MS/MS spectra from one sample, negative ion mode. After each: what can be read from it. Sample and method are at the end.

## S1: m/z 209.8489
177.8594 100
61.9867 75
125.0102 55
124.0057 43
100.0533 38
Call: Likely inorganic or metal-containing ion. A better scan would help confirm this. (p = 0.78). tR 0.5 min. Energy setting: 40.

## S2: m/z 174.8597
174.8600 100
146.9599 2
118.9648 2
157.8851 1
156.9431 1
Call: Likely inorganic or metal-containing ion. (p = 0.80). tR 0.5 min. Energy setting: 40.

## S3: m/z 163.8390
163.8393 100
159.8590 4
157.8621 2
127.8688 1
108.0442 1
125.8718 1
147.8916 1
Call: Likely inorganic or metal-containing ion. (p = 0.80). tR 0.5 min. Energy setting: 40.

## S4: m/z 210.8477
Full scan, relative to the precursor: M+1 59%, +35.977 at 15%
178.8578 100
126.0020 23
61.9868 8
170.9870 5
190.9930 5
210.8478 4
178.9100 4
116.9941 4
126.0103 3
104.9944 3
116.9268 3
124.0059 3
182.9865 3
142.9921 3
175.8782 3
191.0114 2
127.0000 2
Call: Likely inorganic or metal-containing ion. A better scan would help confirm this. (p = 0.78). tR 0.5 min. Energy setting: 40.

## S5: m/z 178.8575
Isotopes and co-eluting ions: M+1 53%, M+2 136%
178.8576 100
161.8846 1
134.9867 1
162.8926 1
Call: Likely inorganic or metal-containing ion. A better scan would help confirm this. (p = 0.78). tR 0.5 min. Energy setting: 40.

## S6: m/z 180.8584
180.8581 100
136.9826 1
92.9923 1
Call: Likely inorganic or metal-containing ion. A better scan would help confirm this. (p = 0.78). tR 0.5 min. Energy setting: 40.

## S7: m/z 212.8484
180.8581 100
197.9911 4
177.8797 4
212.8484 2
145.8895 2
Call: Likely inorganic or metal-containing ion. (p = 0.80). tR 0.5 min. Energy setting: 40.

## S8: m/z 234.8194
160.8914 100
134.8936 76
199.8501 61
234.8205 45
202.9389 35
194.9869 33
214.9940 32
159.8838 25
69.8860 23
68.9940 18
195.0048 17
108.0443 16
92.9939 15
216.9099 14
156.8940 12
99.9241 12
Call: Likely inorganic or metal-containing ion. (p = 0.65). tR 0.5 min. Energy setting: 40.

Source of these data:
Sample origin: Mus musculus
MS platform: Thermo Q Exactive Plus Orbitrap
This injection: time: 8 weeks post-surgery; genotype: Fgf21 floxed control (wild type); treatment: transverse aortic constriction; material: heart; method: negative ion mode, reversed phase C18; sample source: Heart
Data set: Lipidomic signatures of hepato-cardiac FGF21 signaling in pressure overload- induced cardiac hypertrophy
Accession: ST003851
